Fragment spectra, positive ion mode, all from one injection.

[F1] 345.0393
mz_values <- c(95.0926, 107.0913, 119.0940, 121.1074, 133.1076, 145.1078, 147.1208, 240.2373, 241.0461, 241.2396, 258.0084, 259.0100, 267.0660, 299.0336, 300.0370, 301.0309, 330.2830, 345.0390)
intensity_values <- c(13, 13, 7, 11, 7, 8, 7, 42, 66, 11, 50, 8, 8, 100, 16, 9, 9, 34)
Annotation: Mass differences fit CH2O2 to 299.0336. No confident formula. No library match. Retention 5.4 min.

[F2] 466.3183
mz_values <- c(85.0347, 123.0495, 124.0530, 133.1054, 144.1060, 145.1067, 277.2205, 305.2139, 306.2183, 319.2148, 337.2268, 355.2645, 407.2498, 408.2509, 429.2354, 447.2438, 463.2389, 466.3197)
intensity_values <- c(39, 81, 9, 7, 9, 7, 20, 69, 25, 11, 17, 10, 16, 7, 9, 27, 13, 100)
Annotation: C26H44NO6+; most likely C26H43NO6 as [M+H]+. No structure assigned. Retention 5.3 min.

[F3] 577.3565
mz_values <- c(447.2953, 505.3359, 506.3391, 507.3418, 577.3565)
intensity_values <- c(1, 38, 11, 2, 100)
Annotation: C27H54NaO11+; most likely C27H54O11 as [M+Na]+. No structure assigned. Likely class: Organooxygen compounds. This ion alone may not settle the call. Estimated probability 0.81. Retention 5.5 min.

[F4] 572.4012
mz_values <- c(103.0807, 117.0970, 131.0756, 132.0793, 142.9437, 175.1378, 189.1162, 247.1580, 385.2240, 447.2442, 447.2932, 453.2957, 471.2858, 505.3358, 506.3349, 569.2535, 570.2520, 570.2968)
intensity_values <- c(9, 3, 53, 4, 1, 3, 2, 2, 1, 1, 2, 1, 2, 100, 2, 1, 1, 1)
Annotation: C27H58NO11+; most likely C27H54O11 as [M+NH4]+. No structure assigned. Likely class: Organooxygen compounds. A better scan would help confirm this. Estimated probability 0.89. Retention 5.5 min.
Peak formulas, by exact mass: m/z 505.3358 C26H49O9+ (loss of CH9NO2)
Possible structures for C27H54O11 [M+NH4]+ (probability): CC(O)COC(C)COC(C)COC(C)COC(C)COC(C)COC(C)COC(C)COC(C)C(=O)O (in silico), p=17% | CC(O)COC(C)COC(C)COC(C)C(=O)OC(C)COC(C)COC(C)COC(C)COC(C)CO, p=5% | CC(O)COC(C)COC(C)COC(C)COC(C)COC(C)COC(C)COC(C)COCCC(=O)O, p=3% | none of these, p=75%

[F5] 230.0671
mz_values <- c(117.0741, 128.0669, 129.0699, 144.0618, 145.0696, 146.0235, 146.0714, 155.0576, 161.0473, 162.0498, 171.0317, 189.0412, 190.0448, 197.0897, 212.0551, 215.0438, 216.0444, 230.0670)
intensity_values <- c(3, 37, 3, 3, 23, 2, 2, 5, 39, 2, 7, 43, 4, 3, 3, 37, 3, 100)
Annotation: Ranked ion formulas (unconfirmed): C9H12NO6+ 0.65; C10H16NOS2+ 0.29. Top candidate: [M+H]+ of C9H11NO6. Assuming C9H12NO6+: fragments: 212.0551 C9H10NO5+, 189.0412 C7H9O6+. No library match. Retention 5.3 min.

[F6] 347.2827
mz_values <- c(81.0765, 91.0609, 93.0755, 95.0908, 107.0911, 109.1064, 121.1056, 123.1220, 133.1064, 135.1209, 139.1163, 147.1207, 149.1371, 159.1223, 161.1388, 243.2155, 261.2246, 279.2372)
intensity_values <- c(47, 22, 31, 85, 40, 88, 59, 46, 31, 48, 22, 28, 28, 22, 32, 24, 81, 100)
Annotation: The ion is C19H39O5+. A better scan would help confirm this. Much of the strong signal is not assigned to this ion. Retention 5.5 min.

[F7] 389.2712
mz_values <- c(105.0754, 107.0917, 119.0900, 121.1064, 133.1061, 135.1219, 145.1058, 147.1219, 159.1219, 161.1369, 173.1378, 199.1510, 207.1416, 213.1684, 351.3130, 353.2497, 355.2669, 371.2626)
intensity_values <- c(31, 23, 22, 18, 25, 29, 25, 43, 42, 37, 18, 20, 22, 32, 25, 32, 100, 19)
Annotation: The ion is C24H37O4+. A better scan would help confirm this. Much of the strong signal is not assigned to this ion. Retention 5.4 min.

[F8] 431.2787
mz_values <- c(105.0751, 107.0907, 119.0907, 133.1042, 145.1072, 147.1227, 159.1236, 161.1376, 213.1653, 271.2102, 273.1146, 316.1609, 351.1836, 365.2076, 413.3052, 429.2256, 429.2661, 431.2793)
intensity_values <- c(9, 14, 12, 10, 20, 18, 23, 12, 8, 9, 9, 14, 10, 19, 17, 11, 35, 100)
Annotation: The ion is C24H40NaO5+. A better scan would help confirm this. Much of the strong signal is not assigned to this ion. Retention 5.4 min.

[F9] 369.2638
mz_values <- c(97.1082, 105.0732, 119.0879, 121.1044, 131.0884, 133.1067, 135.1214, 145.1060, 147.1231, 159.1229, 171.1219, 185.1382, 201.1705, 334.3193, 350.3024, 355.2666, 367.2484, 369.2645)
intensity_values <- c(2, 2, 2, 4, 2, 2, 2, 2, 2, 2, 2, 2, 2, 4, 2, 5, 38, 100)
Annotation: Best ion formula, uncertain: C21H37O5+. This ion alone may not settle the call. Retention 5.5 min.

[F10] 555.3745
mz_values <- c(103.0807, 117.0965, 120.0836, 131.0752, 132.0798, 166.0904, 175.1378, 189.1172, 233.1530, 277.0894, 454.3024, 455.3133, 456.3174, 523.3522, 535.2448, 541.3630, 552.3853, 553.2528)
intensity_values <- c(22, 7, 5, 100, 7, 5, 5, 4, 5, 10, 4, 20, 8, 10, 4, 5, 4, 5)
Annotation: Best ion formula, uncertain: C27H55O11+. This ion alone may not settle the call. Much of the strong signal is not assigned to this ion. Retention 5.5 min.

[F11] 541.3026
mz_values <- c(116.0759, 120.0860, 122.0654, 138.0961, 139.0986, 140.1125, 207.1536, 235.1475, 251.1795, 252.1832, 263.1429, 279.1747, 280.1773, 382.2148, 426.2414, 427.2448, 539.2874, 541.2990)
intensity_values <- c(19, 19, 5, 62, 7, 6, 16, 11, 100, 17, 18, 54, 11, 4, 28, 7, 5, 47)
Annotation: C29H41N4O6+; most likely C29H40N4O6 as [M+H]+. No structure assigned. Estimated probability 0.72. Retention 5.2 min.
Peak formulas, by exact mass: m/z 251.1795 C19H23+ | m/z 382.2148 C22H28N3O3+ | m/z 426.2414 C24H32N3O4+ | m/z 541.2990 precursor

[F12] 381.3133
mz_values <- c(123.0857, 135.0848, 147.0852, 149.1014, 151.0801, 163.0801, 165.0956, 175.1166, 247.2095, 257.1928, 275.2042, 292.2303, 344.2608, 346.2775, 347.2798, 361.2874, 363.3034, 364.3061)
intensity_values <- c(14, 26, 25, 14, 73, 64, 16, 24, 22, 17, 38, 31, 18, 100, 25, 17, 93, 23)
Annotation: Best ion formula, uncertain: C22H41N2O3+. A better scan would help confirm this. Much of the strong signal is not assigned to this ion. Retention 5.3 min.

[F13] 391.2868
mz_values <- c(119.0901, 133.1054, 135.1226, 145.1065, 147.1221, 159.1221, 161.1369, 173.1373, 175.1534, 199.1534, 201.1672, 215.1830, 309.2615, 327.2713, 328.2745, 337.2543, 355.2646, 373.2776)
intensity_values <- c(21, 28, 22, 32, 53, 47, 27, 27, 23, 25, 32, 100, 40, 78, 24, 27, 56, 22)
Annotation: The ion is C24H39O4+. A better scan would help confirm this. Much of the strong signal is not assigned to this ion. Retention 5.6 min.

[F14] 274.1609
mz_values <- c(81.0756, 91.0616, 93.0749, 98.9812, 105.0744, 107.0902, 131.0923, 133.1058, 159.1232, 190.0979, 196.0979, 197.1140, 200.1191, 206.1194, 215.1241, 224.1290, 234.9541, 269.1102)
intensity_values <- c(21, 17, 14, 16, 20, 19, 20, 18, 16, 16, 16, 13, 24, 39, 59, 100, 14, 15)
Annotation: No confident formula. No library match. Retention 5.2 min.

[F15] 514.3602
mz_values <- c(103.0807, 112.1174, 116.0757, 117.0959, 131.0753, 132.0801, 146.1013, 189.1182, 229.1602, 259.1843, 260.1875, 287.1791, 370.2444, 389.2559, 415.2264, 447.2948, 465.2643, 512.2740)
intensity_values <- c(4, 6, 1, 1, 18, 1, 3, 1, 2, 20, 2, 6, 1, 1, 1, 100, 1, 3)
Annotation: Best ion formula, uncertain: C24H52NO10+. A better scan would help confirm this. Estimated probability 0.74. Retention 5.2 min.
Peak formulas, by exact mass: m/z 447.2948 C23H43O8+ (loss of CH9NO2)
Possible structures for C24H48O10 [M+NH4]+ (probability): CC(O)COC(C)COC(C)COC(C)COC(C)COC(C)COC(C)COC(C)C(=O)O (in silico), p=12% | none of these, p=88%

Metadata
Organism or sample type: Mus musculus
MS platform: impact
Preparation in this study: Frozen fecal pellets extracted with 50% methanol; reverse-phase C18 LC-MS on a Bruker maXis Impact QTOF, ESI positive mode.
This injection: time: day 28 post-infection; material: feces; treatment: uninfected control; method: LC-MS C18 positive ESI, maXis Impact; latitude and longitude as deposited: 32.84 N, 117.26 W; health: healthy; infection phase: post; extract: 50% methanol
Tags: Chagas, fecal, Trypanosoma cruzi
Accession: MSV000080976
